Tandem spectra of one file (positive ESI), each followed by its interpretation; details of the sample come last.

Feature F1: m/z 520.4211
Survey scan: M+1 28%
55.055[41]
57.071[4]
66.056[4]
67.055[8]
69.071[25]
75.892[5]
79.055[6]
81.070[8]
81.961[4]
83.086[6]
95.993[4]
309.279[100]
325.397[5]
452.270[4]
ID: Fragments with one fitting formula: 83.086 C6H11+, 81.070 C6H9+, 79.055 C6H7+, 69.071 C5H9+, 67.055 C5H7+. RT 11.7 min. Energy setting: 60.

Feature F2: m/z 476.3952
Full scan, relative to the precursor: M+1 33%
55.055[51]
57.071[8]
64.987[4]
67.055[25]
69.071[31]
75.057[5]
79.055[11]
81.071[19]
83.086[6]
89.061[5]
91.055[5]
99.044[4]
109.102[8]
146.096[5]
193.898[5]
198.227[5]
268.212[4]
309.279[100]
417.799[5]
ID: Fragments with one fitting formula: 109.102 C8H13+, 91.055 C7H7+, 83.086 C6H11+, 81.071 C6H9+, 79.055 C6H7+, 69.071 C5H9+, 67.055 C5H7+. RT 11.7 min. Energy setting: 60.

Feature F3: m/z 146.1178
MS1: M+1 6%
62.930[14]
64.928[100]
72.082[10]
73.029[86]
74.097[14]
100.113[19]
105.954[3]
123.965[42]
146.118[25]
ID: The ion is C7H16NO2+. Much of the strong signal is not assigned to this ion. RT 12.8 min. Energy setting: 60.

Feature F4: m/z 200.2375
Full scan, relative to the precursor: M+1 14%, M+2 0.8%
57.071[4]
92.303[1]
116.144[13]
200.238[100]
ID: The ion is C13H30N+. Likely class: Organonitrogen compounds. A better scan would help confirm this. (p = 0.97). RT 12.3 min. Energy setting: 60.
Peaks: 57.071 C4H9+; 116.144 C7H18N+ (loss of C6H12); 200.238 C13H30N+ precursor

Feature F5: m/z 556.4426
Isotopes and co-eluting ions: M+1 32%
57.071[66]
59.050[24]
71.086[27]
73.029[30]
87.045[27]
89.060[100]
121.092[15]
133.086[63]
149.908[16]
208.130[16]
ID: [M+NH4]+ of C28H58O9; probably Octaethylene glycol monododecyl ether, CCCCCCCCCCCCOCCOCCOCCOCCOCCOCCOCCOCCO or a near isomer. Likely class: Organooxygen compounds. (p = 0.70). RT 12.1 min. Energy setting: 60.
Peaks: 57.071 C4H9+; 59.050 C3H7O+; 71.086 C5H11+; 73.029 C3H5O2+; 87.045 C4H7O2+; 89.060 C4H9O2+; 133.086 C6H13O3+
Possible structures for C28H58O9 [M+NH4]+ (probability): Octaethylene glycol monododecyl ether, CCCCCCCCCCCCOCCOCCOCCOCCOCCOCCOCCOCCO: 0.70; none of these: 0.30

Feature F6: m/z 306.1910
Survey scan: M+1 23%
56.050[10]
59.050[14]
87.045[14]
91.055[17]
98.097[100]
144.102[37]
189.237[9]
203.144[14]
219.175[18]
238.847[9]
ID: Ion C14H28NO6+, likely [M+H]+ of C14H27NO6; structure open. Likely class: Carboxylic acids and derivatives. (p = 0.87). RT 12.1 min. Energy setting: 60.
Peaks: 56.050 C3H6N+; 59.050 C3H7O+; 87.045 C4H7O2+; 91.055 C7H7+; 98.097 C6H12N+

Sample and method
Source: Rattus norvegicus
MS platform: Thermo Q Exactive Orbitrap
Treatment: normal saline (control)
Health: healthy control
Material: feces
This injection: duration: 2 weeks; chromatography: Reversed phase; ACQUITY UPLC HSS T3 (100 x 2.1mm, 1.8um); concentration: 0.90%
Project: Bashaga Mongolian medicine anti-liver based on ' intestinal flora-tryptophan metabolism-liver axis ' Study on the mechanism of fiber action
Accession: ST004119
